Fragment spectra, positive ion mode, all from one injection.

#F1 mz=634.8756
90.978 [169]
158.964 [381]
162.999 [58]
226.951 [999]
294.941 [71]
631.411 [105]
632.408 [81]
Reads as inorganic or metal-containing ion. RT = 11.2 min

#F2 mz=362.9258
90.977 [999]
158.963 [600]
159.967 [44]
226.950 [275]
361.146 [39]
Reads as inorganic or metal-containing ion. RT = 11.6 min

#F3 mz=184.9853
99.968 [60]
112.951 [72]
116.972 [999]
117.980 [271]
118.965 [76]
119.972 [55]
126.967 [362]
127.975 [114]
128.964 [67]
Reads as inorganic or metal-containing ion. RT = 10.7 min

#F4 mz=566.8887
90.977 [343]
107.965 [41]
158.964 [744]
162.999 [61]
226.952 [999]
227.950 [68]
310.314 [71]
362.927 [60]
Reads as inorganic or metal-containing ion. RT = 11.4 min

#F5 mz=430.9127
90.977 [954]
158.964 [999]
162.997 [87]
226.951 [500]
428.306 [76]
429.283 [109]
Reads as inorganic or metal-containing ion. RT = 11.3 min

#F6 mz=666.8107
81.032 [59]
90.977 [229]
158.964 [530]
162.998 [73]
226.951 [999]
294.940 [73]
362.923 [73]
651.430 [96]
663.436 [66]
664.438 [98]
Reads as inorganic or metal-containing ion. RT = 11.6 min

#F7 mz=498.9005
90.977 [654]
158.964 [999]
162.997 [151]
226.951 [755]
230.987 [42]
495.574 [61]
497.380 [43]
Probably not a sample metabolite as such: salt cluster ion, C7H3O10F6Na6+. RT = 11.6 min

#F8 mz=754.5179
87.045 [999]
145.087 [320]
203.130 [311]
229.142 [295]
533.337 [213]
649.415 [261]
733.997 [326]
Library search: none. No formula scored well. RT = 10.0 min

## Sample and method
MS platform: maXis
Method: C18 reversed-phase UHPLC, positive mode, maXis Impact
Run type: blank
Project: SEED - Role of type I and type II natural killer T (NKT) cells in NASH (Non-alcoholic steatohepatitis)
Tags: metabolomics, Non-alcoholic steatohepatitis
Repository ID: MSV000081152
